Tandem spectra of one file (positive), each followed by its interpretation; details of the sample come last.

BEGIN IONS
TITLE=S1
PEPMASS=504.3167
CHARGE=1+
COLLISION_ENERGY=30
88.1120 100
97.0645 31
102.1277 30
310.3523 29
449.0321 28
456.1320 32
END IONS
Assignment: Tentative composition C25H46NO9+. The spectrum may be mixed. It comes off at 935 s.
Ranked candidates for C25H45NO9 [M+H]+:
  Pederin, C=C1CC(OC)(C(O)C(=O)NC(OC)C2CC(O)C(C)(C)C(CC(COC)OC)O2)OC(C)C1C (19%)
  none of these (81%)
Fragment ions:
  88.1120: C5H14N+
  97.0645: C6H9O+
  102.1277: C6H16N+

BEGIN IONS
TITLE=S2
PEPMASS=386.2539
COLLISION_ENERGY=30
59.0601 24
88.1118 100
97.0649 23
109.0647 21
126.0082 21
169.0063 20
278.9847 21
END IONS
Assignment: Tentative composition C20H36NO6+. A better scan would help confirm this. The spectrum may be mixed. It comes off at 935 s.
Fragment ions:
  88.1118: C5H14N+
  97.0649: C6H9O+
  109.0647: C7H9O+

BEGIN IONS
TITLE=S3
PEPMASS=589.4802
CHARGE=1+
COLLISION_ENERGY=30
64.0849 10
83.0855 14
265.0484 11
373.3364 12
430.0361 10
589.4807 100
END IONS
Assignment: Composition C35H66NaO5+; not identified further. Another ion of the same compound would help confirm this. It comes off at 935 s.

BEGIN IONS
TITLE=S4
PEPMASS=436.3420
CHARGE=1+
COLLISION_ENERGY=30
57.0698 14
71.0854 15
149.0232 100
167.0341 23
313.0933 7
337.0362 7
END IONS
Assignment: C26H46NO4+; most likely C26H42O4 as [M+NH4]+. No structure assigned. Likely class: Benzene and substituted derivatives. It comes off at 935 s.
Ranked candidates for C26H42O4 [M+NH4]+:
  Dinonyl phthalate, CCCCCCCCCOC(=O)c1ccccc1C(=O)OCCCCCCCCC (11%)
  Octyl decyl phthalate, CCCCCCCCCCOC(=O)c1ccccc1C(=O)OCCCCCCCC (5%)
  1-O-heptyl 2-O-undecyl benzene-1,2-dicarboxylate, CCCCCCCCCCCOC(=O)c1ccccc1C(=O)OCCCCCCC (4%)
  bis(2-ethylheptyl) benzene-1,2-dicarboxylate, CCCCCC(CC)COC(=O)c1ccccc1C(=O)OCC(CC)CCCCC (3%)
  none of these (77%)
Fragment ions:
  57.0698: C4H9+
  71.0854: C5H11+
  149.0232: C8H5O3+
  167.0341: C8H7O4+

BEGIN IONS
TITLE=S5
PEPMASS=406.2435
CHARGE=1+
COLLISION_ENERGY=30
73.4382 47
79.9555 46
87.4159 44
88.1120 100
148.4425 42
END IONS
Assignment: Tentative composition C19H36NO8+. A better scan would help confirm this. Much of the strong signal is not assigned to this ion. It comes off at 935 s.

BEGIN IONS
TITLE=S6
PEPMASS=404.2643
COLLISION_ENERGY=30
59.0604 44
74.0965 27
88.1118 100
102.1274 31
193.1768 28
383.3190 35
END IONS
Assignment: Tentative composition C20H38NO7+. A better scan would help confirm this. It comes off at 935 s.
Fragment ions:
  74.0965: C4H12N+
  88.1118: C5H14N+
  102.1274: C6H16N+

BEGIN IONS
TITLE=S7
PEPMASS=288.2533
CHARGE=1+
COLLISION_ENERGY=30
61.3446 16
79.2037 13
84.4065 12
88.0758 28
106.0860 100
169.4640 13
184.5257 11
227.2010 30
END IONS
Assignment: Lauryl diethanolamide, CCCCCCCCCCCC(=O)N(CCO)CCO or a close isomer (C16H33NO3, [M+H]+). It comes off at 936 s.
Ranked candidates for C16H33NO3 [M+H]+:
  Lauryl diethanolamide, CCCCCCCCCCCC(=O)N(CCO)CCO (16%)
  none of these (84%)
Fragment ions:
  88.0758: C4H10NO+
  106.0860: C4H12NO2+ (C12H22O lost)
  227.2010: C14H27O2+ (C2H7NO lost)

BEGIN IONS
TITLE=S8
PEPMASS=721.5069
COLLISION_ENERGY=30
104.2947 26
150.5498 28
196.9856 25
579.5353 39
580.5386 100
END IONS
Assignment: Tentative composition C44H70N2O4P+. Another ion of the same compound would help confirm this. Much of the strong signal is not assigned to this ion. It comes off at 936 s.

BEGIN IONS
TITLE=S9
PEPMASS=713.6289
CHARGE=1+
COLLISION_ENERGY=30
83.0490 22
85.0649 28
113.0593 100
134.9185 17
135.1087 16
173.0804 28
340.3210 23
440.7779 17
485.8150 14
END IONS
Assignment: Ranked ion formulas (unconfirmed): C43H85O7+ (score 0.77, explains 55%). Top candidate: [M+H]+ of C43H84O7. Assuming C43H85O7+: main product ions: 173.0804 C8H13O4+, 113.0593 C6H9O2+, 85.0649 C5H9O+, 83.0490 C5H7O+. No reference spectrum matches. It comes off at 936 s.

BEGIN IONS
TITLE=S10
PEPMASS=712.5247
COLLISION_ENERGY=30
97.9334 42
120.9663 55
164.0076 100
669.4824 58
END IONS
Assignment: C38H76NNaO7P+; most likely C38H76NO7P as [M+Na]+. No structure assigned. Likely class: Glycerophospholipids. It comes off at 936 s.
Fragment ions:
  164.0076: C2H8NNaO4P+
  669.4824: C36H71NaO7P+ (C2H5N lost)

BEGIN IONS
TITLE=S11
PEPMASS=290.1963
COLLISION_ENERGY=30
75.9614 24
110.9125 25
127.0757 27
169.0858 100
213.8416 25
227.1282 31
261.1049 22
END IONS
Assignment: Tentative composition C14H28NO5+. The call may need more than this one scan. Much of the strong signal is not assigned to this ion. The spectrum may be mixed. It comes off at 936 s.

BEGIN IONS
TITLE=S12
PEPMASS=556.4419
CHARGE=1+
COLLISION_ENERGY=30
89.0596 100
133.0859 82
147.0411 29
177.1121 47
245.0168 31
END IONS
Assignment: C28H62NO9+; most likely C28H58O9 as [M+NH4]+. No structure assigned. It comes off at 936 s.
Ranked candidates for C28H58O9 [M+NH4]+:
  Octaethylene glycol monododecyl ether, CCCCCCCCCCCCOCCOCCOCCOCCOCCOCCOCCOCCO (30%)
  CCCCCCOCCOCCOCCOCCOCCOCCOCCOCCOCCCCCC (4%)
  CCCCCCCOCCOCCOCCOCCOCCOCCOCCOCCOCCCCC (3%)
  none of these (63%)
Fragment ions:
  89.0596: C4H9O2+
  133.0859: C6H13O3+
  177.1121: C8H17O4+

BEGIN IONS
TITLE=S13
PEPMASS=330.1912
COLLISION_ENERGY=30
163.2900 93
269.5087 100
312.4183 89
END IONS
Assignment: Tentative composition C16H28NO6+. A better scan would help confirm this. Much of the strong signal is not assigned to this ion. The spectrum may be mixed. It comes off at 936 s.

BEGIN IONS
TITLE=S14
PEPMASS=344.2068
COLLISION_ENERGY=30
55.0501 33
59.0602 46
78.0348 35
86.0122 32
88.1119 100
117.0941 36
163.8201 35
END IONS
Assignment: Tentative composition C17H30NO6+. Another ion of the same compound would help confirm this. Much of the strong signal is not assigned to this ion. The spectrum may be mixed. It comes off at 936 s.

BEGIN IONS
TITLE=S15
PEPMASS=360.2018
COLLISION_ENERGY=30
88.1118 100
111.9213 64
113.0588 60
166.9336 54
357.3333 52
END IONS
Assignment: Tentative composition C17H30NO7+. Another ion of the same compound would help confirm this. Much of the strong signal is not assigned to this ion. The spectrum may be mixed. It comes off at 936 s.

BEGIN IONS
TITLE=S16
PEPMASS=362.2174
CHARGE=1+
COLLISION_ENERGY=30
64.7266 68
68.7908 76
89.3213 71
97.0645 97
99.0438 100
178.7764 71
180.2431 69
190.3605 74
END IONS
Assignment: Composition C17H32NO7+; not identified further. A better scan would help confirm this. Much of the strong signal is not assigned to this ion. It comes off at 937 s.

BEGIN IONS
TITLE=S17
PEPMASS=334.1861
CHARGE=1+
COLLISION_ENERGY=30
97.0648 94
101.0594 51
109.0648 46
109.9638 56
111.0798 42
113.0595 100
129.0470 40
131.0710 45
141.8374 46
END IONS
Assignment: C15H28NO7+; most likely C15H24O7 as [M+NH4]+. No structure assigned. It comes off at 937 s.
Fragment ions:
  97.0648: C6H9O+
  101.0594: C5H9O2+
  109.0648: C7H9O+
  111.0798: C7H11O+
  113.0595: C6H9O2+
  131.0710: C6H11O3+

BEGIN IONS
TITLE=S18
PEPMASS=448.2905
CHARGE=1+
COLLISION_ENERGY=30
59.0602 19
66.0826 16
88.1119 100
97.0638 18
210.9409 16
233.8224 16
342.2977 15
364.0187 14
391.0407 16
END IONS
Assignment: By mass alone: 88.1119 C5H14N+, 59.0602 C2H7N2+. No confident formula. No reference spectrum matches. It comes off at 937 s.

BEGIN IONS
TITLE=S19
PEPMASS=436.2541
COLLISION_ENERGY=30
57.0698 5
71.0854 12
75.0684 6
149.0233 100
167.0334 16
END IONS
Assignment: By mass alone: 71.0854 C5H11+, 57.0698 C4H9+. No confident formula. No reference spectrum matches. The spectrum may be mixed. It comes off at 937 s.

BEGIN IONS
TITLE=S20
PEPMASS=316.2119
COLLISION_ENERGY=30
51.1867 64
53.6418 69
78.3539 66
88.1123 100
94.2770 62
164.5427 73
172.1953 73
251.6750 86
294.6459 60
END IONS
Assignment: Tentative composition C16H30NO5+. A better scan would help confirm this. Much of the strong signal is not assigned to this ion. The spectrum may be mixed. It comes off at 937 s.

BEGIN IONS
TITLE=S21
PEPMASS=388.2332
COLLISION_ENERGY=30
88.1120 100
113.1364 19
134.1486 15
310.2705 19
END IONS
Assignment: Tentative composition C19H34NO7+. Another ion of the same compound would help confirm this. The spectrum may be mixed. It comes off at 937 s.
Fragment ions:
  88.1120: C5H14N+

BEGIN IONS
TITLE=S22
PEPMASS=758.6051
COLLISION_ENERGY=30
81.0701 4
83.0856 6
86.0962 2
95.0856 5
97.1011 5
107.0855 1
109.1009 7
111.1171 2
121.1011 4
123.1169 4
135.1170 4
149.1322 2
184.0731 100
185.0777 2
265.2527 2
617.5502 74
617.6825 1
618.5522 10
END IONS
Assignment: C43H85NO7P+; most likely C43H84NO7P as [M+H]+. No structure assigned. The spectrum may be mixed. It comes off at 937 s.
Fragment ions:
  83.0856: C6H11+
  95.0856: C7H11+
  97.1011: C7H13+
  109.1009: C8H13+
  135.1170: C10H15+
  184.0731: C5H15NO4P+
  617.5502: C40H73O4+ (C3H12NO3P lost)

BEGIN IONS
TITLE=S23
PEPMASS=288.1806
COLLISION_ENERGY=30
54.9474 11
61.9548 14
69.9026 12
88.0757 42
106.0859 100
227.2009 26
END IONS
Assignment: Ranked ion formulas (unconfirmed): C14H26NO5+ (score 0.50, explains 51%). Assuming C14H26NO5+: main product ions: 106.0859 C4H12NO2+, 88.0757 C4H10NO+. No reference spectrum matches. The spectrum may be mixed. It comes off at 938 s.

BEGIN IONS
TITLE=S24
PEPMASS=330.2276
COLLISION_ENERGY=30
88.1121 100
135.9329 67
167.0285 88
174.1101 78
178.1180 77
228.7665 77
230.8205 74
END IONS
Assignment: Tentative composition C17H32NO5+. Much of the strong signal is not assigned to this ion. The spectrum may be mixed. It comes off at 938 s.

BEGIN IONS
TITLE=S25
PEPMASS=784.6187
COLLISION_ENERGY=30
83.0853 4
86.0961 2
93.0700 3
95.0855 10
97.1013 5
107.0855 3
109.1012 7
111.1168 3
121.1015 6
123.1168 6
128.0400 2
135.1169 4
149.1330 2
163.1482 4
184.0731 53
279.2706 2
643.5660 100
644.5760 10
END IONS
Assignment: By mass alone: 123.1168 C9H15+, 109.1012 C8H13+, 95.0855 C7H11+. No confident formula. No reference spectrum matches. The spectrum may be mixed. It comes off at 938 s.

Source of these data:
Instrument: Thermo Orbitrap ID-X Tribrid
Study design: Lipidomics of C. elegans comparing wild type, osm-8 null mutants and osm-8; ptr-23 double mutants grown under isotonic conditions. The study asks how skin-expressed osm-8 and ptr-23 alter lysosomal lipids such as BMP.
Method: positive mode lipidomics, C18
Run type: pooled QC
Sample: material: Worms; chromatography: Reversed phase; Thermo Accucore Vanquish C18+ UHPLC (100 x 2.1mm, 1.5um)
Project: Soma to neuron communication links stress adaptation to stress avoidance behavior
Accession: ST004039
